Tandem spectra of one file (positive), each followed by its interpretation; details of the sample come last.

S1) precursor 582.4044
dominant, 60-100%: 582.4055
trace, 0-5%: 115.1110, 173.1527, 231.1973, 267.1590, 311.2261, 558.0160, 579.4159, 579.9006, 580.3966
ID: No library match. Tentative formulas, best first: C32H56NO8+, score 0.12. Observed at 570 s.

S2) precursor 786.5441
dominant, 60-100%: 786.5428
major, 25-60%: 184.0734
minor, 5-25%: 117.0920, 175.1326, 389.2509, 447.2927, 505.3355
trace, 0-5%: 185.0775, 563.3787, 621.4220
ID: Ion formula probably C44H78NNaO7P+. Another ion of the same compound would help confirm this. Confidence 0.74. Observed at 575 s.
Peaks: m/z 117.0920 C6H13O2+; m/z 175.1326 C9H19O3+; m/z 786.5428 C44H78NNaO7P+ precursor

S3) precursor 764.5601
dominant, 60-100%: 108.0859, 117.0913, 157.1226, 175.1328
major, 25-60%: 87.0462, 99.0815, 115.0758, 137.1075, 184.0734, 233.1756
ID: Tentatively the lipid PC O-36:6 (C44H78NO7P, [M+H]+). This scan alone may not settle the call. Confidence 0.69. Observed at 577 s.
Peaks: m/z 99.0815 C6H11O+; m/z 115.0758 C6H11O2+; m/z 117.0913 C6H13O2+; m/z 157.1226 C9H17O2+; m/z 175.1328 C9H19O3+; m/z 184.0734 C5H15NO4P+; m/z 233.1756 C12H25O4+

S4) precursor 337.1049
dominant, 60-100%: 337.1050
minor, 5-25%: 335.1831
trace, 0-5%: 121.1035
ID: Ion formula probably C18H18NaO5+. This scan alone may not settle the call. Observed at 578 s.

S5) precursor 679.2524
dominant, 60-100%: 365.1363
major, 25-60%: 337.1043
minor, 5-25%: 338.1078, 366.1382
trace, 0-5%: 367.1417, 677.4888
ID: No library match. Tentative formulas, best first: C40H39O10+, score 0.12. Observed at 584 s.

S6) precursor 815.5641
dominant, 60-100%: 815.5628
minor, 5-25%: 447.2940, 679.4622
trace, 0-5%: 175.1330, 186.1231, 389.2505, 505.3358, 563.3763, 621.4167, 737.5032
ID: Ion formula probably C46H81NaO8P+. Another ion of the same compound would help confirm this. Confidence 0.60. Observed at 588 s.
Peaks: m/z 175.1330 C9H19O3+; m/z 505.3358 C28H51NaO4P+; m/z 737.5032 C40H75NaO8P+; m/z 815.5628 C46H81NaO8P+ precursor

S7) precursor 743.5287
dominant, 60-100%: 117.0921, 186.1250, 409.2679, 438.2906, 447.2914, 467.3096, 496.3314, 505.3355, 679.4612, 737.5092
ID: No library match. Formula: undetermined. Observed at 614 s.

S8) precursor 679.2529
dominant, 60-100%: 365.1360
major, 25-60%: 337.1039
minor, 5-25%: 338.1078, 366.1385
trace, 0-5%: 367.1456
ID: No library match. Tentative formulas, best first: C40H39O10+, score 0.12. Observed at 614 s.

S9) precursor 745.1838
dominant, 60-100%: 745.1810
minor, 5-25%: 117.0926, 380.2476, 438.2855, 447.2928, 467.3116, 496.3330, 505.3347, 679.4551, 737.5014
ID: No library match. Formula: undetermined. Small ions: 117.0926 C6H13O2+. Observed at 619 s.

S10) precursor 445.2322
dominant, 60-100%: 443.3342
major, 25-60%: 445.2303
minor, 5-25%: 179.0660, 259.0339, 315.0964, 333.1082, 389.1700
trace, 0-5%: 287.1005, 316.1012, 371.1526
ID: Ion formula probably C20H39NaO7P+. Some main peaks are unassigned, so the spectrum may be mixed. Observed at 630 s.

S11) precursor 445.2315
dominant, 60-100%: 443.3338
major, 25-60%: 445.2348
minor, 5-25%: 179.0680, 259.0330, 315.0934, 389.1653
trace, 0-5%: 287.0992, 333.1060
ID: Ion formula probably C20H39NaO7P+. Some main peaks are unassigned, so the spectrum may be mixed. Observed at 632 s.

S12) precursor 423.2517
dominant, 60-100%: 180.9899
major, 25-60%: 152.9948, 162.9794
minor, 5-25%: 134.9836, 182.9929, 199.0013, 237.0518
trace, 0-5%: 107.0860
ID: Tentatively dibutyl 2-dibutoxyphosphorylbutanedioate, CCCCOC(=O)CC(C(=O)OCCCC)P(=O)(OCCCC)OCCCC (C20H39O7P, [M+H]+). This scan alone may not settle the call. Confidence 0.58. Observed at 634 s.
Chance of each structure for C20H39O7P [M+H]+: dibutyl 2-dibutoxyphosphorylbutanedioate, CCCCOC(=O)CC(C(=O)OCCCC)P(=O)(OCCCC)OCCCC 0.58; not listed 0.42
Peaks: m/z 107.0860 C8H11+; m/z 134.9836 C3H4O4P+; m/z 152.9948 C3H6O5P+; m/z 162.9794 C4H4O5P+; m/z 180.9899 C4H6O6P+; m/z 237.0518 C8H14O6P+

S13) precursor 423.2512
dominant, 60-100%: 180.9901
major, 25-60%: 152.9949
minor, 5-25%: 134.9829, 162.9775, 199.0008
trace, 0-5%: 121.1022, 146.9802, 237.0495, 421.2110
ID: Tentatively dibutyl 2-dibutoxyphosphorylbutanedioate, CCCCOC(=O)CC(C(=O)OCCCC)P(=O)(OCCCC)OCCCC (C20H39O7P, [M+H]+). This scan alone may not settle the call. Confidence 0.58. Observed at 640 s.
Chance of each structure for C20H39O7P [M+H]+: dibutyl 2-dibutoxyphosphorylbutanedioate, CCCCOC(=O)CC(C(=O)OCCCC)P(=O)(OCCCC)OCCCC 0.58; not listed 0.42
Peaks: m/z 134.9829 C3H4O4P+; m/z 152.9949 C3H6O5P+; m/z 162.9775 C4H4O5P+; m/z 180.9901 C4H6O6P+

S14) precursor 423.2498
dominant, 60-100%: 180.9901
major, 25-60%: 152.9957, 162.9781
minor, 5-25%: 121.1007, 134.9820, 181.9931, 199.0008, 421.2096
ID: Tentatively dibutyl 2-dibutoxyphosphorylbutanedioate, CCCCOC(=O)CC(C(=O)OCCCC)P(=O)(OCCCC)OCCCC (C20H39O7P, [M+H]+). Likely class: Organic phosphonic acids and derivatives. Confidence 0.63. Observed at 643 s.
Chance of each structure for C20H39O7P [M+H]+: dibutyl 2-dibutoxyphosphorylbutanedioate, CCCCOC(=O)CC(C(=O)OCCCC)P(=O)(OCCCC)OCCCC 0.63; not listed 0.37
Peaks: m/z 121.1007 C9H13+; m/z 152.9957 C3H6O5P+; m/z 162.9781 C4H4O5P+; m/z 180.9901 C4H6O6P+

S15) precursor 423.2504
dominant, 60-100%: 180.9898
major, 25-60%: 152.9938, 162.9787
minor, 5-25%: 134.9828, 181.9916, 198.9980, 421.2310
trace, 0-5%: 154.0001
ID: Tentatively dibutyl 2-dibutoxyphosphorylbutanedioate, CCCCOC(=O)CC(C(=O)OCCCC)P(=O)(OCCCC)OCCCC (C20H39O7P, [M+H]+). This scan alone may not settle the call. Confidence 0.58. Observed at 646 s.
Chance of each structure for C20H39O7P [M+H]+: dibutyl 2-dibutoxyphosphorylbutanedioate, CCCCOC(=O)CC(C(=O)OCCCC)P(=O)(OCCCC)OCCCC 0.58; not listed 0.42
Peaks: m/z 134.9828 C3H4O4P+; m/z 152.9938 C3H6O5P+; m/z 162.9787 C4H4O5P+; m/z 180.9898 C4H6O6P+; m/z 198.9980 C4H8O7P+

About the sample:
Organism: Homo sapiens
MS platform: maXis
Preparation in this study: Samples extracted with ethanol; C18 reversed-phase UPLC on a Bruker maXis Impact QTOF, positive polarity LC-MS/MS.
Method: C18 RP-UPLC maXis Impact positive mode
Material: oral cavity swab
Clinical group: healthy late preterm infant
Keywords: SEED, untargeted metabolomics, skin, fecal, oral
